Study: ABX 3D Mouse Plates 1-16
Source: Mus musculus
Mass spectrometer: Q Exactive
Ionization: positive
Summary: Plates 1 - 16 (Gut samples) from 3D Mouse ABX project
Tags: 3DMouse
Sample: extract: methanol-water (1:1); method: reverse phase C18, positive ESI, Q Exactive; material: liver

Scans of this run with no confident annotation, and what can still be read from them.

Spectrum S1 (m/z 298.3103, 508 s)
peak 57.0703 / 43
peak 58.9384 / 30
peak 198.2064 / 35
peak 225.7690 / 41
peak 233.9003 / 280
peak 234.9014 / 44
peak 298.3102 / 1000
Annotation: Ion formula C19H40NO+; adduct and structure open.

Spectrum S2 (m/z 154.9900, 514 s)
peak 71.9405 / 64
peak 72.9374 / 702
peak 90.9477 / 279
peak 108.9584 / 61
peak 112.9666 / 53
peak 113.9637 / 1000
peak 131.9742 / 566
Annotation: Likely inorganic or metal-containing ion. Estimated probability 0.80.

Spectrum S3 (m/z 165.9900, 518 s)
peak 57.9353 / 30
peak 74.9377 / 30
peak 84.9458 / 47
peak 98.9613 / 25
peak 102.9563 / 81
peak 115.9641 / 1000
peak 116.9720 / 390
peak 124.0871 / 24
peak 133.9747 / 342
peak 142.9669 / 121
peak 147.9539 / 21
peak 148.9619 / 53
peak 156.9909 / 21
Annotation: Likely inorganic or metal-containing ion. Estimated probability 0.80.

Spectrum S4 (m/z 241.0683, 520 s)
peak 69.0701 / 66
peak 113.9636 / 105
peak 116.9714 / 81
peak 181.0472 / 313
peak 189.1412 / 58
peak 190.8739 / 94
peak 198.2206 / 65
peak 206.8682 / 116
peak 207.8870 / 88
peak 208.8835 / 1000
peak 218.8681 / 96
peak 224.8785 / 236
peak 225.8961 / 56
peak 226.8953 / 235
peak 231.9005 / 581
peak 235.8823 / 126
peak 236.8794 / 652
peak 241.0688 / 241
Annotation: Ion formula C9H14NaO6+; adduct and structure open. Much of the strong signal is not assigned to this ion.

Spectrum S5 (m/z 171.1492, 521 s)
peak 55.0547 / 25
peak 72.0447 / 654 C3H6NO+ loss of C6H13N
peak 83.0858 / 150 C6H11+ loss of C3H8N2O
peak 89.0710 / 875 C3H9N2O+ loss of C6H10
peak 92.0496 / 45 C6H6N+ loss of C3H13NO
peak 93.0574 / 38
peak 116.9719 / 144
peak 121.9564 / 66
peak 139.9675 / 19
peak 139.9877 / 18
peak 171.1493 / 1000 precursor
Annotation: Tentatively 3-Cyclohexyl-1,1-dimethylurea, CN(C)C(=O)NC1CCCCC1 (C9H18N2O, [M+H]+). Estimated probability 0.58.
Ranked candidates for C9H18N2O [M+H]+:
  3-Cyclohexyl-1,1-dimethylurea, CN(C)C(=O)NC1CCCCC1 (58%)
  something else (42%)

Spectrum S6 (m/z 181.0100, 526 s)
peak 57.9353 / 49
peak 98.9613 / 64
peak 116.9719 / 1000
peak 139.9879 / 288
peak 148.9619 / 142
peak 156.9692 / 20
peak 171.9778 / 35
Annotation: Likely inorganic or metal-containing ion. Estimated probability 0.80.

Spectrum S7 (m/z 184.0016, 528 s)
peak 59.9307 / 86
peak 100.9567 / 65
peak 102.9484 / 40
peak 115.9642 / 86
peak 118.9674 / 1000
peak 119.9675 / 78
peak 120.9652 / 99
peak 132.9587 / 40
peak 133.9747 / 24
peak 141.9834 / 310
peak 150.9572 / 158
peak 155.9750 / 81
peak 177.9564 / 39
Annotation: Likely inorganic or metal-containing ion. Estimated probability 0.80.

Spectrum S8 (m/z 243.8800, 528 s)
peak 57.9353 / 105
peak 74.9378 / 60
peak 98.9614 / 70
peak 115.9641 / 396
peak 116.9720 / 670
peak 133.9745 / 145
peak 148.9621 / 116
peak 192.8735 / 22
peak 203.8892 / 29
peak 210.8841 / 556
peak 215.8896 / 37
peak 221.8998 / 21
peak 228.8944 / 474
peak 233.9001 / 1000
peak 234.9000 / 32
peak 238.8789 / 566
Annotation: Likely inorganic or metal-containing ion. Estimated probability 0.80.

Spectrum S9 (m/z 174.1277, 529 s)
peak 57.0704 / 6
peak 88.0216 / 7
peak 92.9037 / 11
peak 99.9542 / 6
peak 106.0652 / 8
peak 116.9729 / 9
peak 117.0571 / 6
peak 118.0652 / 58 C8H8N+ loss of C4H8
peak 118.9675 / 39
peak 131.0731 / 11
peak 132.0808 / 238 C9H10N+ loss of C3H6
peak 133.0843 / 6
peak 133.9300 / 34
peak 144.0809 / 36 C10H10N+ loss of C2H6
peak 145.0889 / 48 C10H11N+•
peak 146.0961 / 12 C10H12N+ loss of C2H4
peak 151.9407 / 100
peak 157.1010 / 7
peak 158.0970 / 8
peak 159.1044 / 65 C11H13N+•
peak 169.9518 / 12
peak 174.1279 / 1000 precursor
Annotation: Likely 2,2,4-Trimethyl-1,2-dihydroquinoline, CC1=CC(C)(C)Nc2ccccc21 (C12H15N, [M+H]+). Estimated probability 0.80.
Ranked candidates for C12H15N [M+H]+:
  2,2,4-Trimethyl-1,2-dihydroquinoline, CC1=CC(C)(C)Nc2ccccc21 (80%)
  something else (20%)

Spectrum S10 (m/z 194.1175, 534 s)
peak 58.0656 / 187 C3H8N+
peak 107.0491 / 40 C7H7O+ loss of C4H9NO
peak 135.0441 / 656 C8H7O2+ loss of C3H9N
peak 135.1173 / 23
peak 194.1177 / 1000 precursor
Annotation: Tentatively (4-carboxyphenyl)methyl-trimethylazanium, C[N+](C)(C)Cc1ccc(C(=O)O)cc1 (C11H16NO2, [M]+). Estimated probability 0.58.
Ranked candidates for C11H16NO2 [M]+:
  (4-carboxyphenyl)methyl-trimethylazanium, C[N+](C)(C)Cc1ccc(C(=O)O)cc1 (58%)
  (3-carboxyphenyl)methyl-trimethylazanium, C[N+](C)(C)Cc1cccc(C(=O)O)c1 (6%)
  something else (36%)

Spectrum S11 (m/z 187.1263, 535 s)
peak 71.0985 / 33
peak 74.0969 / 46 C4H12N+
peak 83.0858 / 204 C6H11+
peak 88.0217 / 1000 C3H6NS+ loss of C6H13N
peak 108.0940 / 40
peak 122.9647 / 273
peak 187.1268 / 422 precursor
Annotation: Tentatively 3-cyclohexyl-1,1-dimethylthiourea, CN(C)C(=S)NC1CCCCC1 (C9H18N2S, [M+H]+). Estimated probability 0.62.
Ranked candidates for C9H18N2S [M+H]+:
  3-cyclohexyl-1,1-dimethylthiourea, CN(C)C(=S)NC1CCCCC1 (62%)
  something else (38%)

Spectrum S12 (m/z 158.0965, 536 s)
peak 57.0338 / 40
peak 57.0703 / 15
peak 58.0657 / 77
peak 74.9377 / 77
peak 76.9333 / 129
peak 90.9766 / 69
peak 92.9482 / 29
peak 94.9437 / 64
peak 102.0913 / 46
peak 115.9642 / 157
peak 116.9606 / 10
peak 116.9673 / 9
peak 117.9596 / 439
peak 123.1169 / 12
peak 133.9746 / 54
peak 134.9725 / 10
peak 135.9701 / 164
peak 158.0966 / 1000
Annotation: Likely inorganic or metal-containing ion. Estimated probability 0.80.

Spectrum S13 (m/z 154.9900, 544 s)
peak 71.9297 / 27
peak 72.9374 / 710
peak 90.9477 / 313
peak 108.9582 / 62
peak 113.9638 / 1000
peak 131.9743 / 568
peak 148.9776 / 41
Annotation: Likely inorganic or metal-containing ion. Estimated probability 0.80.

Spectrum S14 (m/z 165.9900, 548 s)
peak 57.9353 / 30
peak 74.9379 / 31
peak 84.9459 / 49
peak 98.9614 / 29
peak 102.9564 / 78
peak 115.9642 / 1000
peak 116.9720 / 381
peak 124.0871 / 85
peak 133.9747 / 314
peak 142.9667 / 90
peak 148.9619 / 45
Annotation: Likely inorganic or metal-containing ion. Estimated probability 0.80.

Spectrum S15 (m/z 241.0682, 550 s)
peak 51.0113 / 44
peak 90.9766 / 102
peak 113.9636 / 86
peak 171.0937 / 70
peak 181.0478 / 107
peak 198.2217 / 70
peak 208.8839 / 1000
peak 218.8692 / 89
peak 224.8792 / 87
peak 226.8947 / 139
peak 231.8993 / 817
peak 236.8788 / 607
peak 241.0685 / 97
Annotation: Ion formula C9H14NaO6+; adduct and structure open. Much of the strong signal is not assigned to this ion.
